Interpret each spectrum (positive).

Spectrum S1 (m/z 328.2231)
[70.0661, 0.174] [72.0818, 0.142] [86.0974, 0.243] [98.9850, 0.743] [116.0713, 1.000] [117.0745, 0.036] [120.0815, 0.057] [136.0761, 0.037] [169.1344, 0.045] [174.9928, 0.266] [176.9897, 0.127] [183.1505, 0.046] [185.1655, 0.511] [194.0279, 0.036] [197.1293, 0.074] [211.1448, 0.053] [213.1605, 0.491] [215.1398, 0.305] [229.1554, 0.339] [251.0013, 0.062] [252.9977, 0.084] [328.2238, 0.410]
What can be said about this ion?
Small ions: 120.0815 C8H10N+, 116.0713 C5H10NO2+, 86.0974 C5H12N+, 72.0818 C4H10N+, 70.0661 C4H8N+. It comes off at 299 s.

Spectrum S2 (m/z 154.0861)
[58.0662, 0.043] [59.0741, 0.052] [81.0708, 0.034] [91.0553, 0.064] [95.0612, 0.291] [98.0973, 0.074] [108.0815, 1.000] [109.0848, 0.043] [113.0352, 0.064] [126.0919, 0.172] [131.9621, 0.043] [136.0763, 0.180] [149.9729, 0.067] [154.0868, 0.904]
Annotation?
Small ions: 136.0763 C8H10NO+, 126.0919 C7H12NO+, 108.0815 C7H10N+, 98.0973 C6H12N+, 95.0612 C5H7N2+, 91.0553 C7H7+. It comes off at 303 s.

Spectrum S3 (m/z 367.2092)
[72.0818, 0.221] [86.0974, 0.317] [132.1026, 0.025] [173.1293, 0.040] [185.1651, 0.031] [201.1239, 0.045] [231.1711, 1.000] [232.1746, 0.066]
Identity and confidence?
Small ions: 86.0974 C5H12N+, 72.0818 C4H10N+. It comes off at 304 s.

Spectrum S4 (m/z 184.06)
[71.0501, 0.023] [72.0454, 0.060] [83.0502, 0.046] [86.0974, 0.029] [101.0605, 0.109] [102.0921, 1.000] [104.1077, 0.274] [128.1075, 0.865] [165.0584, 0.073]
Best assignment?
Small ions: 101.0605 C5H9O2+, 72.0454 C3H6NO+. It comes off at 315 s.

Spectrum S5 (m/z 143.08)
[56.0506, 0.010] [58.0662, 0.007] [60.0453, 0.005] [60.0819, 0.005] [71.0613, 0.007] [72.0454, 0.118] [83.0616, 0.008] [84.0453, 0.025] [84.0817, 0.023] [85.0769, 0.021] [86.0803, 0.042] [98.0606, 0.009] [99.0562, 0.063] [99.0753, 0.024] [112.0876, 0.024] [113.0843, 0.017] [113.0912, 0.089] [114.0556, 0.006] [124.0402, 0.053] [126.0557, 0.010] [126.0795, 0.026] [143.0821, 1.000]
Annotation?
Possibly a dimer of the ion at 72.0454. Small ions: 99.0562 C4H7N2O+, 71.0613 C3H7N2+, 58.0662 C3H8N+. It comes off at 318 s.

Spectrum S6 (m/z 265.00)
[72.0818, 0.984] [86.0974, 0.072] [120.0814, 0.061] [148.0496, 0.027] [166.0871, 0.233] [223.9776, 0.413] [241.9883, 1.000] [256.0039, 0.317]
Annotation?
Unknown. It comes off at 319 s.

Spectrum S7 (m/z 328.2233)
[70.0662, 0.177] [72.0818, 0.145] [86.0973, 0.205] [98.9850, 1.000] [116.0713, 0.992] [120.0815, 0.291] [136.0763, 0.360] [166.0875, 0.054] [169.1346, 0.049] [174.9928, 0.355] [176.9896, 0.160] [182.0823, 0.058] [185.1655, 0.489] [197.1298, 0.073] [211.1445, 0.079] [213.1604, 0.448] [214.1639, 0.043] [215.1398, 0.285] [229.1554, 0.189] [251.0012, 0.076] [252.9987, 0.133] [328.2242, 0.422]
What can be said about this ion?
Small ions: 136.0763 C8H10NO+, 120.0815 C8H10N+, 116.0713 C5H10NO2+, 86.0973 C5H12N+, 72.0818 C4H10N+, 70.0662 C4H8N+. It comes off at 320 s.

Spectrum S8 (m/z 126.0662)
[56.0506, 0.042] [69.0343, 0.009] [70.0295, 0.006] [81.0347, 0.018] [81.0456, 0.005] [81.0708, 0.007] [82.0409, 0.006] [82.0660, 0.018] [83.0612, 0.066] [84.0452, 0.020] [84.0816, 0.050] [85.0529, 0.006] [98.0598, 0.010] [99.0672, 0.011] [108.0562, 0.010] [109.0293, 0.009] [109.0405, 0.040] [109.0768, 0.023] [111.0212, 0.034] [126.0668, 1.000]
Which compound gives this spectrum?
Small ions: 109.0405 C5H5N2O+, 84.0452 C4H6NO+, 83.0612 C4H7N2+, 82.0660 C5H8N+, 81.0456 C4H5N2+, 81.0347 C5H5O+, 70.0295 C3H4NO+, 69.0343 C4H5O+. It comes off at 329 s.

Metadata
Species: Avena barbata
Instrument: Q Exactive
Study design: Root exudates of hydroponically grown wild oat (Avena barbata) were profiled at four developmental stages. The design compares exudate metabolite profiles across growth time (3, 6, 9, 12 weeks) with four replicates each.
Preparation in this study: Root exudates extracted with methanol; LC-MS/MS on Q Exactive in positive ionization mode.
Sample: material: root exudate; setting: hydroponic culture; time: 9 weeks; extract: methanol; method: positive mode, MS/MS, Q Exactive
Title: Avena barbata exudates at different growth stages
